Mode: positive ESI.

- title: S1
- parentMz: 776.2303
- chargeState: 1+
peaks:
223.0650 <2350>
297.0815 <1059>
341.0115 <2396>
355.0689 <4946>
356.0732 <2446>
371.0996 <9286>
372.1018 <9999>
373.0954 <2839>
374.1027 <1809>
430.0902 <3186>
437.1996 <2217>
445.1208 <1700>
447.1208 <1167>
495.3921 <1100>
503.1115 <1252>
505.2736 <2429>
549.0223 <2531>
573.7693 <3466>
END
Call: Likely siloxane background ion. A better scan would help confirm this. Estimated probability 0.93. Eluted at 10.4 min.

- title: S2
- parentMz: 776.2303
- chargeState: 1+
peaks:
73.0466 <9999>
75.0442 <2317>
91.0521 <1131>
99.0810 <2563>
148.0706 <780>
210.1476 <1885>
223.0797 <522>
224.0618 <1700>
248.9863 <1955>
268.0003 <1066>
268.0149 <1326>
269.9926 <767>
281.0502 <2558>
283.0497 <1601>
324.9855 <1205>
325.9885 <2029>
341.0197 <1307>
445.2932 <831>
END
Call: Likely siloxane background ion. A better scan would help confirm this. Estimated probability 0.93. Eluted at 10.4 min.

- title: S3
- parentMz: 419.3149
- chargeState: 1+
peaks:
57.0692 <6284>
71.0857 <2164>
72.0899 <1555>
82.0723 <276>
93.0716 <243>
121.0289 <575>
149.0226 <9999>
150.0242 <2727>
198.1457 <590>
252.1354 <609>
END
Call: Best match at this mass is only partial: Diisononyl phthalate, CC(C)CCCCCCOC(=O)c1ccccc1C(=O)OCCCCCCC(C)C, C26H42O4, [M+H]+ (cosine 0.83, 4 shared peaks). Candidate ion formulas, none certain: C26H43O4+, score 0.67. If right, neutral C26H42O4, [M+H]+. Assuming C26H43O4+: peaks explained: 149.0226 C8H5O3+, 121.0289 C7H5O2+, 71.0857 C5H11+, 57.0692 C4H9+. Eluted at 10.4 min.

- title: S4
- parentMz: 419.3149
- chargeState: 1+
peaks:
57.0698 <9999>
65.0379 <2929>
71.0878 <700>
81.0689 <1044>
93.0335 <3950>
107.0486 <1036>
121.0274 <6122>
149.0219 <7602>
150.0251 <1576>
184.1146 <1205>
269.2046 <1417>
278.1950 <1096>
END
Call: Likely formula C26H42O4 ([M+H]+, ion C26H43O4+). A better scan would help confirm this. Estimated probability 0.89. Eluted at 10.4 min.
Peak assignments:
121.0274 C7H5O2+
107.0486 C7H7O+
93.0335 C6H5O+
81.0689 C6H9+
65.0379 C5H5+
57.0698 C4H9+
Ranked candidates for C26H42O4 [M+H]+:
Diisononyl phthalate, CC(C)CCCCCCOC(=O)c1ccccc1C(=O)OCCCCCCC(C)C, p=0.24
Octyl decyl phthalate, CCCCCCCCCCOC(=O)c1ccccc1C(=O)OCCCCCCCC, p=0.05
CC(C)CCCCCCCCOC(=O)c1ccccc1C(=O)OCCCCC(C)C, p=0.05
Dinonyl phthalate, CCCCCCCCCOC(=O)c1ccccc1C(=O)OCCCCCCCCC, p=0.03
other, p=0.63

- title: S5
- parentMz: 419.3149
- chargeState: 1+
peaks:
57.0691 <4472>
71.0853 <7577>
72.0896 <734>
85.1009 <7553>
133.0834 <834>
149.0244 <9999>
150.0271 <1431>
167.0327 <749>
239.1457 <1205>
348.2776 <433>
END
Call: Likely formula C26H42O4 ([M+H]+, ion C26H43O4+). Class: Benzene and substituted derivatives. A better scan would help confirm this. Estimated probability 0.75. Eluted at 10.4 min.
Peak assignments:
85.1009 C6H13+
71.0853 C5H11+
57.0691 C4H9+
Ranked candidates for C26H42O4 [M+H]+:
Diisononyl phthalate, CC(C)CCCCCCOC(=O)c1ccccc1C(=O)OCCCCCCC(C)C, p=0.39
Dinonyl phthalate, CCCCCCCCCOC(=O)c1ccccc1C(=O)OCCCCCCCCC, p=0.05
Octyl decyl phthalate, CCCCCCCCCCOC(=O)c1ccccc1C(=O)OCCCCCCCC, p=0.05
other, p=0.51

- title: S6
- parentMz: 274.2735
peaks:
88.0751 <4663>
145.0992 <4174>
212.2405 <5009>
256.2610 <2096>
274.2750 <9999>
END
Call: The ion is C16H36NO2+. Eluted at 10.4 min.

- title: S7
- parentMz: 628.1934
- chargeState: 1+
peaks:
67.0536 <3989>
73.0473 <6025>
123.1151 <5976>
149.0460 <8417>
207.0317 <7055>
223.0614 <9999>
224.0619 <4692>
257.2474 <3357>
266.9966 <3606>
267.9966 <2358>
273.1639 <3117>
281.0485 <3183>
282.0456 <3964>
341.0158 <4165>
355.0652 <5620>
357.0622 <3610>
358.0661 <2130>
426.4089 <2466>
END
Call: Likely siloxane background ion. A better scan would help confirm this. Estimated probability 0.93. Eluted at 10.4 min.

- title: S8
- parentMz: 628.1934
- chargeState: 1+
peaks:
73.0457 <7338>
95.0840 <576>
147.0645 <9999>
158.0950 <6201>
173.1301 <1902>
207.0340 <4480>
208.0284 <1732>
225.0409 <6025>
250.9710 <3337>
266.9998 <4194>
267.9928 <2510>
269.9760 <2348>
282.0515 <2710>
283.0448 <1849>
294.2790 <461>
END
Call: Likely siloxane background ion. A better scan would help confirm this. Estimated probability 0.93. Eluted at 10.4 min.

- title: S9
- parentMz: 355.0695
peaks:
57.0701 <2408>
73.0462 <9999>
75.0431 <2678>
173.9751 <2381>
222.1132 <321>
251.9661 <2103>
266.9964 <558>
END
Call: Likely siloxane background ion. Estimated probability 0.95. Eluted at 10.4 min.

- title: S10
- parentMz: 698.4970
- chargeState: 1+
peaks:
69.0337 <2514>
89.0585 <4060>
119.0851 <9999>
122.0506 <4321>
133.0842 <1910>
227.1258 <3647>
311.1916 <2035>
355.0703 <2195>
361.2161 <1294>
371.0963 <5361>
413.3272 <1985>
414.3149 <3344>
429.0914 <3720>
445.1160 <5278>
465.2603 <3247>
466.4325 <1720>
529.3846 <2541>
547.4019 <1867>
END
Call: Tentative composition C42H68NO7+. A better scan would help confirm this. Eluted at 10.5 min.

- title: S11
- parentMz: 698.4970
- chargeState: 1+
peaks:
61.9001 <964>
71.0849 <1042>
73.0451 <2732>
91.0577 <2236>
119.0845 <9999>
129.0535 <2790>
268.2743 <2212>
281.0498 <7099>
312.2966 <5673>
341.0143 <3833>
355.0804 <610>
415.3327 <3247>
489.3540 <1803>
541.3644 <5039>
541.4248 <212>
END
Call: Tentative composition C42H68NO7+. A better scan would help confirm this. Eluted at 10.5 min.

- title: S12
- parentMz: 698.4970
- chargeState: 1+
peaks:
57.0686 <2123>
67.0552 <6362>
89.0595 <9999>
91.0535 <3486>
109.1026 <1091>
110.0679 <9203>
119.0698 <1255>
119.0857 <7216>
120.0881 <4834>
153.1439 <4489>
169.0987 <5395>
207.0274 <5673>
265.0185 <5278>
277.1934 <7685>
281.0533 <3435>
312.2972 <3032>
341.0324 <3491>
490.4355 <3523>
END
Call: Tentative composition C42H68NO7+. A better scan would help confirm this. Eluted at 10.5 min.

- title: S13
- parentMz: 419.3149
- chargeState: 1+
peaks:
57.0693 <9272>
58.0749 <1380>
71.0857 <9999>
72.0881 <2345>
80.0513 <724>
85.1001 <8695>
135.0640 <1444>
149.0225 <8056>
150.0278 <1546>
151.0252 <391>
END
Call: Likely formula C26H42O4 ([M+H]+, ion C26H43O4+). Class: Benzene and substituted derivatives. A better scan would help confirm this. Estimated probability 0.76. Eluted at 10.5 min.
Peak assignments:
149.0225 C8H5O3+
71.0857 C5H11+
57.0693 C4H9+
Ranked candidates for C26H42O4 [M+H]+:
Diisononyl phthalate, CC(C)CCCCCCOC(=O)c1ccccc1C(=O)OCCCCCCC(C)C, p=0.39
Dinonyl phthalate, CCCCCCCCCOC(=O)c1ccccc1C(=O)OCCCCCCCCC, p=0.05
Octyl decyl phthalate, CCCCCCCCCCOC(=O)c1ccccc1C(=O)OCCCCCCCC, p=0.05
other, p=0.51

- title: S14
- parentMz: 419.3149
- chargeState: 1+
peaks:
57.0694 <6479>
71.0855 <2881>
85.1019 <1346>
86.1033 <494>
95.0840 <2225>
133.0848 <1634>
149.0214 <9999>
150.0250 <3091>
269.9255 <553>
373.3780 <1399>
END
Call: The ion is C26H43O4+. A better scan would help confirm this. Much of the strong signal is not assigned to this ion. Eluted at 10.5 min.

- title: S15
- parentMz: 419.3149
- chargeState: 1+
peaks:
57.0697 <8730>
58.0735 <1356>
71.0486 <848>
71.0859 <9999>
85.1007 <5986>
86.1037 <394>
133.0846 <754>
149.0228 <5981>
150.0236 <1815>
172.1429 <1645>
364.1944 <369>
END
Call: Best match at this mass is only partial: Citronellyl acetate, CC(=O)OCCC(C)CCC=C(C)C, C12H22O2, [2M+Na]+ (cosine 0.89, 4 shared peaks). Candidate ion formulas, none certain: C26H43O4+, score 0.79. If right, neutral C26H42O4, [M+H]+. Assuming C26H43O4+: peaks explained: 149.0228 C8H5O3+, 85.1007 C6H13+, 71.0859 C5H11+, 71.0486 C4H7O+, 57.0697 C4H9+. Eluted at 10.5 min.

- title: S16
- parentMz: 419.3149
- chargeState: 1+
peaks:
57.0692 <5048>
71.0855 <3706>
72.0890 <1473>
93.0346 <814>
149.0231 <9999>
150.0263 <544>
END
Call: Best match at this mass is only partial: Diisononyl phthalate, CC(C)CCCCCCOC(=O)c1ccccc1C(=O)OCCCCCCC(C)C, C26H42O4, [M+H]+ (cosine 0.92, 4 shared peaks). Candidate ion formulas, none certain: C26H43O4+, score 0.68. If right, neutral C26H42O4, [M+H]+. Assuming C26H43O4+: fragments: 149.0231 C8H5O3+, 71.0855 C5H11+, 57.0692 C4H9+. Eluted at 10.5 min.

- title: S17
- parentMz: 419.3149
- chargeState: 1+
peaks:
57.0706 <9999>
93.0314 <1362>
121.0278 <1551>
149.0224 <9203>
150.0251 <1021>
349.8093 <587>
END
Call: [M+H]+ of C26H42O4; a weak lead is Diisononyl phthalate, CC(C)CCCCCCOC(=O)c1ccccc1C(=O)OCCCCCCC(C)C or something close to it. Estimated probability 0.59. Eluted at 10.5 min.
Peak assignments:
149.0224 C8H5O3+
121.0278 C7H5O2+
57.0706 C4H9+
Ranked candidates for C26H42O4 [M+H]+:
Diisononyl phthalate, CC(C)CCCCCCOC(=O)c1ccccc1C(=O)OCCCCCCC(C)C, p=0.59
CC(C)CCCCCCCOC(=O)c1ccccc1C(=O)OCCCCCC(C)C, p=0.06
Dinonyl phthalate, CCCCCCCCCOC(=O)c1ccccc1C(=O)OCCCCCCCCC, p=0.05
Bis(3,5,5-trimethylhexyl) phthalate, CC(CCOC(=O)c1ccccc1C(=O)OCCC(C)CC(C)(C)C)CC(C)(C)C, p=0.05
CC(C)CCCCCCCCOC(=O)c1ccccc1C(=O)OCCCCC(C)C, p=0.04
other, p=0.21

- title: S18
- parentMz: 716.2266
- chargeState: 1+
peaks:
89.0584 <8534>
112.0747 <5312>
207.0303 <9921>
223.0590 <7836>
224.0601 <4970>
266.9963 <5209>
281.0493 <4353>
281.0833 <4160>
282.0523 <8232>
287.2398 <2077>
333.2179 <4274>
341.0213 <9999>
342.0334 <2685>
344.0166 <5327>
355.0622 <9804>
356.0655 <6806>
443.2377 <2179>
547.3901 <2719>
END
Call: Likely siloxane background ion. A better scan would help confirm this. Estimated probability 0.93. Eluted at 10.5 min.

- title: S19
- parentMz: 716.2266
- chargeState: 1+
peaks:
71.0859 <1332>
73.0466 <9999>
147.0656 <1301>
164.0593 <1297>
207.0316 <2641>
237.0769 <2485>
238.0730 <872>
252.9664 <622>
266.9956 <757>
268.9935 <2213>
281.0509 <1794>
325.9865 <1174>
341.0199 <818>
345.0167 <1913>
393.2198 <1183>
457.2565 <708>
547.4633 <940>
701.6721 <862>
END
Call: Likely siloxane background ion. A better scan would help confirm this. Estimated probability 0.93. Eluted at 10.5 min.

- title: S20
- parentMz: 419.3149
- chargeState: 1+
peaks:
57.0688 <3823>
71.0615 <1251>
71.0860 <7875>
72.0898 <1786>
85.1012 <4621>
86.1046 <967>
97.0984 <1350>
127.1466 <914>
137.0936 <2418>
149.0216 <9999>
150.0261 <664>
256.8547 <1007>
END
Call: The ion is C26H43O4+. A better scan would help confirm this. Much of the strong signal is not assigned to this ion. Eluted at 10.5 min.

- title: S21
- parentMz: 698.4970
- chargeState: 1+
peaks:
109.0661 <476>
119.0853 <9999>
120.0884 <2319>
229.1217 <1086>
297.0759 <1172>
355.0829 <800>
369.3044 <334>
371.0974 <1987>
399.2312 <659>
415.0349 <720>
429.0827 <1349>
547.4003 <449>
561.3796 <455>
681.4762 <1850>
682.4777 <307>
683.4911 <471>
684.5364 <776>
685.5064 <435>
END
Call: Tentative composition C42H68NO7+. A better scan would help confirm this. Estimated probability 0.72. Eluted at 10.6 min.
Peak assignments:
561.3796 C33H53O7+
547.4003 C33H55O6+
297.0759 C17H13O5+
229.1217 C15H17O2+
119.0853 C9H11+

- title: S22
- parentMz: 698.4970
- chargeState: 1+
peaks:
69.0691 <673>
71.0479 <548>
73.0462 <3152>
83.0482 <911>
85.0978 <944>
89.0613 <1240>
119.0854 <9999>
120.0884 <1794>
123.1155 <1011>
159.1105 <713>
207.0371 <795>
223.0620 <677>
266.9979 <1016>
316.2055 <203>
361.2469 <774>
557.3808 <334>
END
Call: Tentative composition C42H68NO7+. A better scan would help confirm this. Estimated probability 0.73. Eluted at 10.6 min.
Peak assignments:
119.0854 C9H11+
83.0482 C5H7O+
69.0691 C5H9+

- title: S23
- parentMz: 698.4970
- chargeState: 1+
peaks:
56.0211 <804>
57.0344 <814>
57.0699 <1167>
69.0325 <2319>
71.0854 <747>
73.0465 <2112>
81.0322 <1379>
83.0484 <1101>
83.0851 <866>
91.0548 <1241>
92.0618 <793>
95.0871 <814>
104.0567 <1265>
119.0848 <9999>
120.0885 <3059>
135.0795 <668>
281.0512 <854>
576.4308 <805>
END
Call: Tentative composition C42H68NO7+. A better scan would help confirm this. Estimated probability 0.75. Eluted at 10.6 min.
Peak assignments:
135.0795 C9H11O+
119.0848 C9H11+
91.0548 C7H7+
83.0851 C6H11+
83.0484 C5H7O+
71.0854 C5H11+
69.0325 C4H5O+
57.0699 C4H9+
57.0344 C3H5O+

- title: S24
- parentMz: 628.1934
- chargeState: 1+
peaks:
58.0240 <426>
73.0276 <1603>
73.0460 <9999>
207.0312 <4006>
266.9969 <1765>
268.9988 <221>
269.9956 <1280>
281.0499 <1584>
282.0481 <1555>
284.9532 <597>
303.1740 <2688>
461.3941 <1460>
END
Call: Likely siloxane background ion. Estimated probability 0.95. Eluted at 10.6 min.

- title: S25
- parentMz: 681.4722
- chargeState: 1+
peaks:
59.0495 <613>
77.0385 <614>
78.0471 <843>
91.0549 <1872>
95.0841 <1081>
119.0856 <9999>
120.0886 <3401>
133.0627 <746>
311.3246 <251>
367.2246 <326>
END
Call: Tentative composition C42H65O7+. Another ion of the same compound would help confirm this. Estimated probability 0.57. Eluted at 10.6 min.
Peak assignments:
119.0856 C9H11+
91.0549 C7H7+
77.0385 C6H5+
59.0495 C3H7O+

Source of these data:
MS platform: 6545 Q-TOF LC/MS
Sample: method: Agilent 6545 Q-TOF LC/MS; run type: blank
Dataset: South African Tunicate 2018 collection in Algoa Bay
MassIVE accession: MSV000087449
